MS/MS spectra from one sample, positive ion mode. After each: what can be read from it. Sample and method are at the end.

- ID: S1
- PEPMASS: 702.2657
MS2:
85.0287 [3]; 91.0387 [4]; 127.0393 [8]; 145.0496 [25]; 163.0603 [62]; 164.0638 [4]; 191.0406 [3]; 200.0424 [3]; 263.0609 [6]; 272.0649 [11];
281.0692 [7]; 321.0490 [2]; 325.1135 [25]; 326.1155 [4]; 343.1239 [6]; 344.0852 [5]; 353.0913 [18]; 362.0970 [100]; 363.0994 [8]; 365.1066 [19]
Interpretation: Small ions: 127.0393 C6H7O3+. Retention time: 0.4 min.

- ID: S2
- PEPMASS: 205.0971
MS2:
91.0543 [17] "C7H7+"; 103.0556 [8]; 104.0615 [5]; 105.0696 [5] "C8H9+"; 115.0566 [29]; 116.0613 [7]; 117.0591 [21]; 118.0660 [100] "C8H8N+ (loss of C3H5NO2)"; 118.0991 [9]; 128.9808 [5];
130.0637 [26]; 131.0442 [5]; 132.0810 [13] "C9H10N+ (loss of C2H3NO2)"; 141.0567 [6]; 142.0661 [32] "C10H8N+ (loss of CH5NO2)"; 142.9265 [4]; 143.0722 [85] "C10H9N+•"; 144.0812 [42] "C10H10N+ (loss of CH3NO2)"; 145.0809 [8]; 146.0603 [78] "C9H8NO+ (loss of C2H5NO)";
147.0682 [6]; 155.0605 [4] "C10H7N2+ (loss of CH6O2)"; 158.0797 [6]; 159.0957 [8]; 160.0762 [9] "C10H10NO+ (loss of CH3NO)"; 170.0616 [39]; 171.0781 [6]; 188.0724 [11]
Interpretation: C11H13N2O2+; most likely C11H12N2O2 as [M+H]+. No structure assigned. A better scan would help confirm this. Retention time: 0.9 min.
Chance of each structure for C11H12N2O2 [M+H]+: Tryptophan, NC(Cc1c[nH]c2ccccc12)C(=O)O 0.30; something else 0.70

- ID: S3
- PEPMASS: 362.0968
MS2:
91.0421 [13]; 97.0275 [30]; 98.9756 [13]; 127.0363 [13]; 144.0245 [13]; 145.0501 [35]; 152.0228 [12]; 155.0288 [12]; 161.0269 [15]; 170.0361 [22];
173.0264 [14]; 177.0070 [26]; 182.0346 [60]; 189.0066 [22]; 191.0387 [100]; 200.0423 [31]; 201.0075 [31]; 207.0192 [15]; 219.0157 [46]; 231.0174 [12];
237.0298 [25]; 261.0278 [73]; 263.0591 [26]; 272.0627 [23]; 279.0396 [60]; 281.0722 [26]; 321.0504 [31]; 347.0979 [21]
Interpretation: Precursor loses C6H12O6 to 182.0346. Retention time: 0.4 min.

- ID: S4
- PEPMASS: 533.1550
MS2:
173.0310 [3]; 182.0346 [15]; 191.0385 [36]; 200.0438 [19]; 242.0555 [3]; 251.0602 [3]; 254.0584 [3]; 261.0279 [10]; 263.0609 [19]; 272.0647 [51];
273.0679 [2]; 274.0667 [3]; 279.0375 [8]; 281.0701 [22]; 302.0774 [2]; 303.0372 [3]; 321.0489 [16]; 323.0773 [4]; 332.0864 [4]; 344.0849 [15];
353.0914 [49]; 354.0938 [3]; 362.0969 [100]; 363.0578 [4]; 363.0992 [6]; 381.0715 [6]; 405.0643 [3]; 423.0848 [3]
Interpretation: Candidate ion formulas, none certain: C20H29N4O11S+ 0.15. Precursor loses C6H12O6 to 353.0914. Retention time: 0.4 min.

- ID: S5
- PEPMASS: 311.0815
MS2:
92.0501 [8] "C6H6N+ (piece *c1ccc(N)cc1)"; 108.0446 [41] "C6H6NO+"; 109.0466 [2]; 124.0512 [2]; 127.0513 [4] "C5H7N2O2+"; 141.0533 [9]; 154.0614 [13] "C6H8N3O2+ (piece *Nc1cc(OC)nc(OC)n1)"; 155.0685 [6]; 156.0119 [28] "C6H6NO2S+ (piece *S(=O)(=O)c1ccc(N)cc1)"; 156.0769 [100] "C6H10N3O2+ (piece *Nc1cc(OC)nc(OC)n1)";
157.0133 [3]; 157.0482 [2]; 157.0790 [8]; 173.0578 [14] "C9H7N3O+•"; 218.0225 [11] "C6H8N3O4S+ (piece *S(=O)(=O)Nc1cc(OC)nc(OC)n1)"; 230.0804 [8]; 245.1033 [14] "C12H13N4O2+ (loss of H2O2S)"; 246.1074 [2]; 311.0816 [15] "C12H15N4O4S+ (precursor)"
Interpretation: [M+H]+ of C12H14N4O4S, probably Sulfadimethoxine, COc1cc(NS(=O)(=O)c2ccc(N)cc2)nc(OC)n1. Retention time: 3.9 min.
Chance of each structure for C12H14N4O4S [M+H]+: Sulfadimethoxine, COc1cc(NS(=O)(=O)c2ccc(N)cc2)nc(OC)n1 0.78; sulphamoprine, COc1cc(OC)nc(NS(=O)(=O)c2ccc(N)cc2)n1 0.09; Sulfadoxine, COc1ncnc(NS(=O)(=O)c2ccc(N)cc2)c1OC 0.05; something else 0.08

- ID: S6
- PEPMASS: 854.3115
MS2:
121.0868 [3]; 126.0548 [4]; 138.0569 [20]; 139.0544 [3]; 144.0704 [3]; 145.0489 [3]; 162.0719 [3]; 166.0869 [11] "C9H12NO2+"; 167.0916 [5]; 168.0654 [26] "C8H10NO3+";
186.0768 [20] "C8H12NO4+"; 187.0772 [6]; 204.0869 [100] "C8H14NO5+"; 205.0881 [9]; 262.0321 [3]; 350.1442 [5] "C14H24NO9+"; 365.1073 [7] "C14H21O11+"; 366.1392 [56] "C14H24NO10+"; 367.1418 [15]; 426.0697 [4];
508.6534 [3]; 511.1629 [100]; 511.6917 [3]; 512.1647 [25]; 512.1976 [25] "C20H34NO14+"; 513.1853 [8]; 513.2457 [4]; 514.1846 [4]
Interpretation: The ion is C32H56NO25+. A better scan would help confirm this. Retention time: 0.6 min.

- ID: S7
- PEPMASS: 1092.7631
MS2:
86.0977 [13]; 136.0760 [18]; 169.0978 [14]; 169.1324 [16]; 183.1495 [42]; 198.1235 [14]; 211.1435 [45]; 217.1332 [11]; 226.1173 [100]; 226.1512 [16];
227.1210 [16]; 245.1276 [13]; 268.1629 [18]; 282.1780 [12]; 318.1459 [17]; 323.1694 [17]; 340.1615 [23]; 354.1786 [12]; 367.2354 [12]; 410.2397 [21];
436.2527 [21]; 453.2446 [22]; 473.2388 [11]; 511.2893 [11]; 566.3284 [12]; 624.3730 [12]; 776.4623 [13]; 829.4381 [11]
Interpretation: Small ions: 136.0760 C8H10NO+. Retention time: 5.0 min.

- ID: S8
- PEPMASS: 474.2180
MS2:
85.0279 [5] "C4H5O2+"; 86.0970 [40] "C5H12N+"; 87.1023 [7]; 91.0399 [2]; 127.0379 [2]; 132.1018 [100] "C6H14NO2+"; 133.1029 [8]; 145.0504 [10] "C6H9O4+"; 163.0605 [9] "C6H11O5+"
Interpretation: Tentative composition C18H36NO13+. This ion alone may not settle the call. Retention time: 0.4 min.

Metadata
Source: Homo sapiens
Mass spectrometer: maXis
Clinical group: healthy
Material: breast milk
Method: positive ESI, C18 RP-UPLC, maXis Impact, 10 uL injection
Extract: methanol-water (4:1)
Accession: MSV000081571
